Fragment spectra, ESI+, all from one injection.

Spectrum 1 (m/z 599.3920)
81.0701 6 C6H9+
84.0811 43 C5H10N+
123.1170 29 C9H15+
159.0658 14 C7H11O4+
166.1592 14 C11H20N+
184.1699 96 C11H22NO+
202.1084 11 C9H16NO4+
216.1236 100 C10H18NO4+
285.1809 9 C14H25N2O4+
298.2011 42 C16H28NO4+
302.1961 9 C15H28NO5+
385.2699 10 C20H37N2O5+
499.2990 7 C25H43N2O8+
599.3914 68 C31H55N2O9+ precursor
Annotation?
Ion formula probably C31H55N2O9+. Confidence 0.67. Elutes at 2.1 min.

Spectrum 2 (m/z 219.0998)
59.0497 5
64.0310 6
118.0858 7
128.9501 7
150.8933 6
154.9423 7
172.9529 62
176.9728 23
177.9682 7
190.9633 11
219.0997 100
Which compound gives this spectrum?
Ion formula probably C13H15O3+. A better scan would help confirm this. Elutes at 2.2 min.

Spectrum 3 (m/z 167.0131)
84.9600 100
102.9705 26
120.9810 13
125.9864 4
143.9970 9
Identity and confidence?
Likely inorganic or metal-containing ion. Confidence 0.80. Elutes at 2.2 min.

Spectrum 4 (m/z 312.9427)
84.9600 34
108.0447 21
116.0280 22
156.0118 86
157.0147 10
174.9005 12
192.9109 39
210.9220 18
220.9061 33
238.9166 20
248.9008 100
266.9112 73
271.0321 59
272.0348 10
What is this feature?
Likely inorganic or metal-containing ion. Confidence 0.80. Elutes at 2.2 min.

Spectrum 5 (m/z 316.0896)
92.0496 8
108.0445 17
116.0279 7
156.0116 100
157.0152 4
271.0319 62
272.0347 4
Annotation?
Ion formula probably C13H15N3NaO5+. This ion alone may not settle the call. Some main peaks are unassigned, so the spectrum may be mixed. Elutes at 2.2 min.

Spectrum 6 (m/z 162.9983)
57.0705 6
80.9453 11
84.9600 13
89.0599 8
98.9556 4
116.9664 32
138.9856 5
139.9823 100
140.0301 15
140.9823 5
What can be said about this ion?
Likely inorganic or metal-containing ion. Confidence 0.80. Elutes at 2.3 min.

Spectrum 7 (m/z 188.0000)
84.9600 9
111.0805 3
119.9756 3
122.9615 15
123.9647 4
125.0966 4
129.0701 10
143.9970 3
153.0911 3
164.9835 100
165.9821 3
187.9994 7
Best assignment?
Likely inorganic or metal-containing ion. Confidence 0.80. Elutes at 2.3 min.

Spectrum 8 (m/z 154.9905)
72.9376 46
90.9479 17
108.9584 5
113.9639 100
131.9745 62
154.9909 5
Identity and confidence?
Likely inorganic or metal-containing ion. Confidence 0.80. Elutes at 2.3 min.

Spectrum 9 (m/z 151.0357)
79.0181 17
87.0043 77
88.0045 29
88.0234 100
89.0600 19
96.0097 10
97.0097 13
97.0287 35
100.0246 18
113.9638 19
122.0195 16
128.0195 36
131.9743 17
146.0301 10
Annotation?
Reads as magnesium adduct ion (MgC5H7N2O2+). Confidence 0.64. Elutes at 2.3 min.

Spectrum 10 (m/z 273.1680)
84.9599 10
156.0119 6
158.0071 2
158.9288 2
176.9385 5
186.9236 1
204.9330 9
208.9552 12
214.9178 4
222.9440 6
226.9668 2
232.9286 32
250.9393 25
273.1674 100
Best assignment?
Ion formula C12H26NaO5+; adduct and structure open. This ion alone may not settle the call. Elutes at 2.3 min.

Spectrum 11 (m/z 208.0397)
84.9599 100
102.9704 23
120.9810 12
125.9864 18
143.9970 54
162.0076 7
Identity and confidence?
Reads as calcium adduct ion (CaC7H10N3O2+). Confidence 0.80. Elutes at 2.4 min.

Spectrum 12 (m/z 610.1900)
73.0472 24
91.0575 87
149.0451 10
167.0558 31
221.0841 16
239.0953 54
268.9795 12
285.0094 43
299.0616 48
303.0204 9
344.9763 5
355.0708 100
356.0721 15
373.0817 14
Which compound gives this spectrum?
Likely siloxane background ion. Confidence 0.95. Elutes at 2.4 min.

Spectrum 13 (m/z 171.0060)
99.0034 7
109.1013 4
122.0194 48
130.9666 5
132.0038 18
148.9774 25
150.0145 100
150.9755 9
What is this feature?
Ion formula probably C8H4NaO3+. This ion alone may not settle the call. Some main peaks are unassigned, so the spectrum may be mixed. Elutes at 2.4 min.

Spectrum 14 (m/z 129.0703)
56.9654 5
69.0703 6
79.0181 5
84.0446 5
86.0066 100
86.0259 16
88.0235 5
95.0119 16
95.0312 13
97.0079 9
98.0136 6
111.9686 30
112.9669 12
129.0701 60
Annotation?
Ion formula probably C10H9+. Some main peaks are unassigned, so the spectrum may be mixed. Elutes at 2.4 min.

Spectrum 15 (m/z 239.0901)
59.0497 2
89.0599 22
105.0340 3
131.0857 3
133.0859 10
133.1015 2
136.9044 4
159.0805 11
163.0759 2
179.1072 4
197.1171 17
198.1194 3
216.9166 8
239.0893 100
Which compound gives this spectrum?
Ion formula C10H16NaO5+; adduct and structure open. This ion alone may not settle the call. Elutes at 2.4 min.

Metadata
Mass spectrometer: Q Exactive
Study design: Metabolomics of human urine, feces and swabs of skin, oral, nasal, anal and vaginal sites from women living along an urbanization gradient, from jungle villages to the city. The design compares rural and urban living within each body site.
Sample metadata: method: C18 positive ESI, Q Exactive; run type: blank
Project: Amerindians UrbanizationGradient
